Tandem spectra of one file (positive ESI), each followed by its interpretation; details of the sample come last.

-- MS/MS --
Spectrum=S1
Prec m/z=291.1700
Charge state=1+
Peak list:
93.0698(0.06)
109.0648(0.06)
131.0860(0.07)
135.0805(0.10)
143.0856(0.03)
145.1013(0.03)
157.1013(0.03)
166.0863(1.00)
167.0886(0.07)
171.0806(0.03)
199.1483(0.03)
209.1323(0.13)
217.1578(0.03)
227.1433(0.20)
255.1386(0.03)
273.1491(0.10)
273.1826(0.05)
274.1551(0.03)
Fragments with one fitting formula: 135.0805 C9H11O+, 131.0860 C10H11+, 109.0648 C7H9O+, 93.0698 C7H9+. Formula candidates: C16H23N2O3+, score 0.41. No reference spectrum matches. Eluted at 183 s.

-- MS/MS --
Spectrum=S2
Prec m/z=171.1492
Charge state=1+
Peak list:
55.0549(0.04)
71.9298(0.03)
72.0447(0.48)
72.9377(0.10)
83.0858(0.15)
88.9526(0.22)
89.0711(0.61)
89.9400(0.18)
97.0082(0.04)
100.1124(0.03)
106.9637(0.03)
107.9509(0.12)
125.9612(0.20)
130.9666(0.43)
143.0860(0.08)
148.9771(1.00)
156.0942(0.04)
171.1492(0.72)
Tentative composition C9H19N2O+. Eluted at 183 s.

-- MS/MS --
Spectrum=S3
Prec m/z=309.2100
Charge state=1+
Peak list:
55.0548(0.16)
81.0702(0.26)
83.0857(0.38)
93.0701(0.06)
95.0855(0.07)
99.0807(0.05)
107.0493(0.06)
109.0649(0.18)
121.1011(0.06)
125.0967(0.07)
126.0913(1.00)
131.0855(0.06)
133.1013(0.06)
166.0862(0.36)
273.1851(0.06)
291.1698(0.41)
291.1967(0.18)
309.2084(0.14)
Fragments with one fitting formula: 133.1013 C10H13+, 131.0855 C10H11+, 121.1011 C9H13+, 109.0649 C7H9O+, 107.0493 C7H7O+, 99.0807 C6H11O+, 95.0855 C7H11+, 93.0701 C7H9+, 83.0857 C6H11+, 81.0702 C6H9+, 55.0548 C4H7+. No formula scored well. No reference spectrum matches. Eluted at 184 s.

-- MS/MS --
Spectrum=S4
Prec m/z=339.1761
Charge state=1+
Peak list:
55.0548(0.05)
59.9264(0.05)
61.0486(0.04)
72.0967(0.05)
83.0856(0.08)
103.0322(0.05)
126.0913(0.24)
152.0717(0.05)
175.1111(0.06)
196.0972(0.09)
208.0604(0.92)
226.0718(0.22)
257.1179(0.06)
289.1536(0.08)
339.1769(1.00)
Fragments with one fitting formula: 126.0913 C7H12NO+, 83.0856 C6H11+, 55.0548 C4H7+. No formula scored well. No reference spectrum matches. Eluted at 184 s.

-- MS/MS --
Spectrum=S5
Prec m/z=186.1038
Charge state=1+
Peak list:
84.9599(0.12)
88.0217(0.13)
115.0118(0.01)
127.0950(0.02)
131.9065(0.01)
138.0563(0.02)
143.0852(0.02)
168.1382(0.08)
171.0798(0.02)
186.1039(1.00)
Fragments with one fitting formula: 143.0852 C11H11+. No formula scored well. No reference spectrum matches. Eluted at 184 s.

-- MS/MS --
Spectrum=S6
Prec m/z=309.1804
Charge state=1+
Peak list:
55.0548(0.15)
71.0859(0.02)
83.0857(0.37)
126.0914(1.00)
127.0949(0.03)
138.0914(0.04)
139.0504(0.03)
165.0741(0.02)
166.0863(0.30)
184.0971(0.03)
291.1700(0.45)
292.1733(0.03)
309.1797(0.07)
Likely formula C16H24N2O4 ([M+H]+, ion C16H25N2O4+). Likely class: Carboxylic acids and derivatives. A better scan would help confirm this. Eluted at 185 s.
Fragment ions: 55.0548: C4H7+; 83.0857: C6H11+; 126.0914: C7H12NO+ (C9H13NO3 lost); 138.0914: C8H12NO+ (C8H13NO3 lost); 166.0863: C9H12NO2+ (C7H13NO2 lost); 291.1700: C16H23N2O3+ (H2O lost); 309.1797: precursor
Ranked candidates for C16H24N2O4 [M+H]+: COC(=O)C(CC(C)C)NC(=O)C(N)Cc1ccc(O)cc1 (in silico) (0.17); not listed (0.83)

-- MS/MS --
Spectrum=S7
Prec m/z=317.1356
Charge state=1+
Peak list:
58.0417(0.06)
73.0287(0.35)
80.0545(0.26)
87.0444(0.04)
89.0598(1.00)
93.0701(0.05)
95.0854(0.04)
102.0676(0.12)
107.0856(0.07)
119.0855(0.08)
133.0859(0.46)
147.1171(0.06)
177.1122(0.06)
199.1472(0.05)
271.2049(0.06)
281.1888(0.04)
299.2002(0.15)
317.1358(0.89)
Tentative composition C16H22NaO5+. A better scan would help confirm this. Eluted at 185 s.
Fragment ions: 73.0287: C3H5O2+; 87.0444: C4H7O2+; 89.0598: C4H9O2+; 93.0701: C7H9+; 107.0856: C8H11+; 119.0855: C9H11+ (C7H11NaO5 lost); 133.0859: C6H13O3+ (C10H9NaO2 lost); 147.1171: C11H15+ (C5H7NaO5 lost); 177.1122: C8H17O4+ (C8H5NaO lost); 317.1358: precursor

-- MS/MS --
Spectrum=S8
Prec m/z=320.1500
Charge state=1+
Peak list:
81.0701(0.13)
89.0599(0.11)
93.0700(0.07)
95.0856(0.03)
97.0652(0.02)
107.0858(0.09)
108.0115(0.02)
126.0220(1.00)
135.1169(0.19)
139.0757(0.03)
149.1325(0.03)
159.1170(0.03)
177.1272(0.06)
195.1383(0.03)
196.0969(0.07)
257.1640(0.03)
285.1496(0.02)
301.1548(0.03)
Fragments with one fitting formula: 135.1169 C10H15+, 107.0858 C8H11+, 93.0700 C7H9+, 89.0599 C4H9O2+, 81.0701 C6H9+. No formula scored well. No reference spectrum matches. Eluted at 185 s.

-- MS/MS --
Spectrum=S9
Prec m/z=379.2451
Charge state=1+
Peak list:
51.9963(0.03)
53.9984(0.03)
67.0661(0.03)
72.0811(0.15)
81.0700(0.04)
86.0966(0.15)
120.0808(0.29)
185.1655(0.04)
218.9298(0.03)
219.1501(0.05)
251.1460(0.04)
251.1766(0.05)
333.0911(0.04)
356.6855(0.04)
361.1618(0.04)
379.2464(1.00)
Fragments with one fitting formula: 120.0808 C8H10N+, 86.0966 C5H12N+, 81.0700 C6H9+, 72.0811 C4H10N+. Often a marker: 120.0808 (phenylalanine immonium), 86.0966 (leucine or isoleucine immonium); isomers are possible. No formula scored well. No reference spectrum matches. Eluted at 187 s.

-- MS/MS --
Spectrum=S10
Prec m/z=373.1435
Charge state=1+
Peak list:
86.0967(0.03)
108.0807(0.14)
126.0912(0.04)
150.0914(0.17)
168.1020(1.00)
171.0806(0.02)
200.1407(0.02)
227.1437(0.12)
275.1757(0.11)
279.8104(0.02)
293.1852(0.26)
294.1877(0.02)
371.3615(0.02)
Fragments with one fitting formula: 150.0914 C9H12NO+, 108.0807 C7H10N+. No formula scored well. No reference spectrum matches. Eluted at 188 s.

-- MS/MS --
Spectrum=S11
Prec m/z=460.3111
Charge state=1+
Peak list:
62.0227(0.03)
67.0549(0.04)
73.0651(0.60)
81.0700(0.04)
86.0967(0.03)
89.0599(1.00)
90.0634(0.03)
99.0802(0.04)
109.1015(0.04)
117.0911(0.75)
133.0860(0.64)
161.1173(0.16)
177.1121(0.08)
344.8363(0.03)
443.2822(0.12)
[M+NH4]+ of C20H42O10, probably PEG-10EO, CCOCCOCCOCCOCCOCCOCCOCCOCCOCCO. Likely class: Organooxygen compounds. Eluted at 190 s.
Fragment ions: 73.0651: C4H9O+; 81.0700: C6H9+; 89.0599: C4H9O2+; 99.0802: C6H11O+; 117.0911: C6H13O2+; 133.0860: C6H13O3+; 161.1173: C8H17O3+; 177.1121: C8H17O4+
Ranked candidates for C20H42O10 [M+NH4]+: PEG-10EO, CCOCCOCCOCCOCCOCCOCCOCCOCCOCCO (0.74); not listed (0.26)

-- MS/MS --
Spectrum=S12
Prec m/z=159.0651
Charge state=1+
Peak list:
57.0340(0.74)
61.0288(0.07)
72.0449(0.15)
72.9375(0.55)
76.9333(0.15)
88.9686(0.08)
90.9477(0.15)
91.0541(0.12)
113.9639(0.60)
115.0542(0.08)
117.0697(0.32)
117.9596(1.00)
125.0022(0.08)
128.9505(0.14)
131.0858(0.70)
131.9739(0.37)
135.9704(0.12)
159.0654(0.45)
Tentative composition C7H11O4+. A better scan would help confirm this. Eluted at 191 s.

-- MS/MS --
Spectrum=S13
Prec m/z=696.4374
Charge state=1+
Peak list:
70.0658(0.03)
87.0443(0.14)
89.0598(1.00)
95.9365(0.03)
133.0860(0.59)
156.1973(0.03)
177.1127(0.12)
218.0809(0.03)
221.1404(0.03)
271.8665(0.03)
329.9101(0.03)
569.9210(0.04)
[M+NH4]+ of C30H62O16, probably HO-PEG15-OH, OCCOCCOCCOCCOCCOCCOCCOCCOCCOCCOCCOCCOCCOCCOCCO. Likely class: Organooxygen compounds. Eluted at 191 s.
Fragment ions: 87.0443: C4H7O2+; 89.0598: C4H9O2+; 133.0860: C6H13O3+; 177.1127: C8H17O4+
Ranked candidates for C30H62O16 [M+NH4]+: HO-PEG15-OH, OCCOCCOCCOCCOCCOCCOCCOCCOCCOCCOCCOCCOCCOCCOCCO (0.88); not listed (0.12)

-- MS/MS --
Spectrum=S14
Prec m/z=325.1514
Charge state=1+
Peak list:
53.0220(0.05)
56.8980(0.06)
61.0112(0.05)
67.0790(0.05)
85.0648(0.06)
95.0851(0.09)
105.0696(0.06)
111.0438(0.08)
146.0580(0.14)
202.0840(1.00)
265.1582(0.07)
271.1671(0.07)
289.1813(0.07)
Tentative composition C17H22N2NaO3+. A better scan would help confirm this. Eluted at 191 s.
Fragment ions: 85.0648: C5H9O+; 95.0851: C7H11+; 105.0696: C8H9+; 111.0438: C6H7O2+; 146.0580: C7H9NNaO+ (C10H13NO2 lost); 202.0840: C10H13NNaO2+ (C7H9NO lost)

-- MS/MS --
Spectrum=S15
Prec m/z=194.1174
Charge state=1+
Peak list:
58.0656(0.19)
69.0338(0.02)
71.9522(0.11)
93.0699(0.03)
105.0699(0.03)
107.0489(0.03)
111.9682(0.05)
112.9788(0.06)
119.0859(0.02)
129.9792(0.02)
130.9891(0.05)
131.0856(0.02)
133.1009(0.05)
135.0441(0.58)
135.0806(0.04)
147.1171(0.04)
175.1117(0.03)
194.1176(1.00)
[M]+ of C11H16NO2; a weak lead is (4-carboxyphenyl)methyl-trimethylazanium, C[N+](C)(C)Cc1ccc(C(=O)O)cc1 or something close to it. Eluted at 192 s.
Fragment ions: 58.0656: C3H8N+ (C8H8O2 lost); 93.0699: C7H9+ (C4H7NO2 lost); 105.0699: C8H9+ (C3H7NO2 lost); 107.0489: C7H7O+ (C4H9NO lost); 133.1009: C10H13+ (CH3NO2 lost); 135.0441: C8H7O2+ (C3H9N lost); 135.0806: C9H11O+ (C2H5NO lost); 194.1176: precursor
Ranked candidates for C11H16NO2 [M]+: (4-carboxyphenyl)methyl-trimethylazanium, C[N+](C)(C)Cc1ccc(C(=O)O)cc1 (0.45); (3-carboxyphenyl)methyl-trimethylazanium, C[N+](C)(C)Cc1cccc(C(=O)O)c1 (0.06); not listed (0.49)

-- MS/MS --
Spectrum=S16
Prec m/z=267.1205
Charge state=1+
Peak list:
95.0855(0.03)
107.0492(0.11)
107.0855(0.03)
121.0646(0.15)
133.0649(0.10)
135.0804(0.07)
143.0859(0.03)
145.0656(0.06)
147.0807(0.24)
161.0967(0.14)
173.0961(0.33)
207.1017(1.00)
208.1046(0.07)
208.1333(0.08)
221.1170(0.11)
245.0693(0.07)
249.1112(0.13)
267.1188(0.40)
Tentative composition C12H20NaO5+. A better scan would help confirm this. Eluted at 192 s.
Fragment ions: 107.0492: C7H7O+ (C5H13NaO4 lost); 121.0646: C8H9O+ (C4H11NaO4 lost); 133.0649: C9H9O+ (C3H11NaO4 lost); 135.0804: C9H11O+ (C3H9NaO4 lost); 145.0656: C10H9O+ (C2H11NaO4 lost); 147.0807: C10H11O+ (C2H9NaO4 lost); 161.0967: C11H13O+ (CH7NaO4 lost); 173.0961: C12H13O+ (H7NaO4 lost); 207.1017: C12H15O3+ (H5NaO2 lost); 267.1188: precursor

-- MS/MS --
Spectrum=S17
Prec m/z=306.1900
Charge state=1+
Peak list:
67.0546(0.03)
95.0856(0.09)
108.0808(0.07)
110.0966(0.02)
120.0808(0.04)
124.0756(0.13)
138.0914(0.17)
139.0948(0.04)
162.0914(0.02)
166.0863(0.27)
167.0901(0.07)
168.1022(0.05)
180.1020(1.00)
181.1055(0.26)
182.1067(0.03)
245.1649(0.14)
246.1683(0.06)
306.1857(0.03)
Tentative composition C17H25N2O3+. The selected precursor is its M+1 isotope peak. Eluted at 193 s.

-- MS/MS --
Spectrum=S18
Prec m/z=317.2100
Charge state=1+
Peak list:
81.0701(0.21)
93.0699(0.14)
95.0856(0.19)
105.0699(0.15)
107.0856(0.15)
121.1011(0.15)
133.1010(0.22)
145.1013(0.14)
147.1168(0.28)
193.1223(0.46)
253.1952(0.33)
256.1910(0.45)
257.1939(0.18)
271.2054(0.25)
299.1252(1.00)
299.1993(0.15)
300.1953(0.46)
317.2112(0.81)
Composition C20H29O3+; not identified further. Eluted at 194 s.
Fragment ions: 81.0701: C6H9+; 93.0699: C7H9+; 95.0856: C7H11+; 105.0699: C8H9+; 107.0856: C8H11+; 121.1011: C9H13+ (C11H16O3 lost); 133.1010: C10H13+ (C10H16O3 lost); 145.1013: C11H13+ (C9H16O3 lost); 147.1168: C11H15+ (C9H14O3 lost); 193.1223: C12H17O2+ (C8H12O lost); 253.1952: C19H25+ (CH2O2 + H2O lost); 271.2054: C19H27O+ (CH2O2 lost); 317.2112: precursor

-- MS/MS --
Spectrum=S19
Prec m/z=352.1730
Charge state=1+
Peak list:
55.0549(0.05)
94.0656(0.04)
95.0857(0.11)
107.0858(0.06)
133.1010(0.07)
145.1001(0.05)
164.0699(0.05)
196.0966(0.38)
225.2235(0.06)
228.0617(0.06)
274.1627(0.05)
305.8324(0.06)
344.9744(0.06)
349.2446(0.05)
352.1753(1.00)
Tentative composition C16H27NNaO6+. A better scan would help confirm this. Eluted at 194 s.
Fragment ions: 55.0549: C4H7+; 94.0656: C6H8N+; 95.0857: C7H11+; 107.0858: C8H11+; 133.1010: C10H13+; 164.0699: C9H10NO2+ (C7H17NaO4 lost); 196.0966: C10H14NO3+ (C6H13NaO3 lost); 352.1753: precursor
Ranked candidates for C16H27NO6 [M+Na]+: Gabapentin enacarbil, CC(OC(=O)NCC1(CC(=O)O)CCCCC1)OC(=O)C(C)C (0.11); not listed (0.89)

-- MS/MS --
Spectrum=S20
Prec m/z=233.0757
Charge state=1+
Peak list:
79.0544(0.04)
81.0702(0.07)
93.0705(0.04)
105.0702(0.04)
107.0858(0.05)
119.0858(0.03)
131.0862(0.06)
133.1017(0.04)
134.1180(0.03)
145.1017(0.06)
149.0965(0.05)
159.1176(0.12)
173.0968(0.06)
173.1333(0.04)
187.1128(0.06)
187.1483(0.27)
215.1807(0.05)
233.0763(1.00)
Fragments with one fitting formula: 145.1017 C11H13+, 133.1017 C10H13+, 131.0862 C10H11+, 119.0858 C9H11+, 107.0858 C8H11+, 105.0702 C8H9+, 93.0705 C7H9+, 81.0702 C6H9+, 79.0544 C6H7+. No formula scored well. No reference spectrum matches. Eluted at 194 s.

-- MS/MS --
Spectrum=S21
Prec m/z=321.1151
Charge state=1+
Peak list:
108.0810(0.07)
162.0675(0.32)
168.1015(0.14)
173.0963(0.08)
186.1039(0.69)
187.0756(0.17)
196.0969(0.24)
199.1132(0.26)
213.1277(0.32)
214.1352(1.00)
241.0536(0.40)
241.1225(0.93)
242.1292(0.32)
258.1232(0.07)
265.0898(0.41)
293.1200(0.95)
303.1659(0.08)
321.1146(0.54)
Neutral losses: CO to 293.1200. Formula candidates: C17H21O4S+, score 0.52. Under C17H21O4S+: main product ions: 293.1200 C16H21O3S+, 265.0898 C14H17O3S+, 241.1225 C16H17O2+, 241.0536 C11H13O4S+, 213.1277 C15H17O+, 187.0756 C12H11O2+, 173.0963 C12H13O+. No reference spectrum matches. Eluted at 195 s.

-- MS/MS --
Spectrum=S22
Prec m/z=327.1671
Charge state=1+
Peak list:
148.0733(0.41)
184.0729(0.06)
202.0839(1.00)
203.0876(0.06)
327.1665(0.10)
Tentative composition C17H24N2NaO3+. Eluted at 196 s.
Fragment ions: 148.0733: C7H11NNaO+ (C10H13NO2 lost); 184.0729: C10H11NNaO+ (C7H13NO2 lost); 202.0839: C10H13NNaO2+ (C7H11NO lost); 327.1665: precursor

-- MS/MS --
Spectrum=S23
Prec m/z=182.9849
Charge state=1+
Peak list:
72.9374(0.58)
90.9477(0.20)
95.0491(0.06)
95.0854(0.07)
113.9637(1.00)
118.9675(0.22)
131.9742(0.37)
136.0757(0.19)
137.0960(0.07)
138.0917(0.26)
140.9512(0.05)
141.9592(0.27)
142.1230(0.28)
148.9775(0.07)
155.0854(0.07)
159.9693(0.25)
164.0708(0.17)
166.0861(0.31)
Reads as inorganic or metal-containing ion. Eluted at 197 s.

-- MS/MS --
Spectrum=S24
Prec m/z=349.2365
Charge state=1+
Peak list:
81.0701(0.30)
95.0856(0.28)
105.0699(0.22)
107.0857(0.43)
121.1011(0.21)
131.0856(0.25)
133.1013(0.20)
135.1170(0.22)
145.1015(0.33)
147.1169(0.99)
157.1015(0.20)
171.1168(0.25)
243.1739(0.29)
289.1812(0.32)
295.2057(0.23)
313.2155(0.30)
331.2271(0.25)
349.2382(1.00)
Tentatively Alfadolone, CC12CC(=O)C3C(CCC4CC(O)CCC43C)C1CCC2C(=O)CO (C21H32O4, [M+H]+). Eluted at 197 s.
Fragment ions: 81.0701: C6H9+; 95.0856: C7H11+; 105.0699: C8H9+; 107.0857: C8H11+; 121.1011: C9H13+; 131.0856: C10H11+; 133.1013: C10H13+; 135.1170: C10H15+; 145.1015: C11H13+; 147.1169: C11H15+; 157.1015: C12H13+ (C9H20O4 lost); 171.1168: C13H15+ (C8H18O4 lost); 243.1739: C17H23O+ (C4H10O3 lost); 289.1812: C18H25O3+ (C3H8O lost); 295.2057: C21H27O+ (3 H2O lost); 313.2155: C21H29O2+ (2 H2O lost); 331.2271: C21H31O3+ (H2O lost); 349.2382: precursor
Ranked candidates for C21H32O4 [M+H]+: Alfadolone, CC12CC(=O)C3C(CCC4CC(O)CCC43C)C1CCC2C(=O)CO (0.50); CC(=O)C1(O)CCC2C3CCC4CC(O)CCC4(C)C3C(=O)CC21C (0.10); CC(=O)C1CCC2C3CCC4CC(O)C(O)CC4(C)C3C(=O)CC12C (0.08); CC(=O)C1(O)CCC2C3CC(=O)C4CC(O)CCC4(C)C3CCC21C (0.05); CC1(O)OC2OC3CC24C(CCC14)C1CCC2CC(O)CCC2(C)C31 (0.04); not listed (0.23)

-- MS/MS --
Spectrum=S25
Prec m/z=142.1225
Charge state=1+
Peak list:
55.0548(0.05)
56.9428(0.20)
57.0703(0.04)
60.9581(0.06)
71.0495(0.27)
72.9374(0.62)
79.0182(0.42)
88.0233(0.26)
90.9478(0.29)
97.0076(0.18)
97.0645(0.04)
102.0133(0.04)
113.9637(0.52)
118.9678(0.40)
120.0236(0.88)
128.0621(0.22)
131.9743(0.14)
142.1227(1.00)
Tentative composition C8H16NO+. Another ion of the same compound would help confirm this. Much of the strong signal is not assigned to this ion. Eluted at 198 s.

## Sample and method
Organism or sample type: Rattus norvegicus
Acquired on: Q Exactive
Preparation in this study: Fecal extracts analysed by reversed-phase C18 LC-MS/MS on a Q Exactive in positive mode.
Run details: material: feces; treatment: prebiotic diet; setting: chronic disruption of rhythms
Dataset: ONR Primary - Rat - fecal
Repository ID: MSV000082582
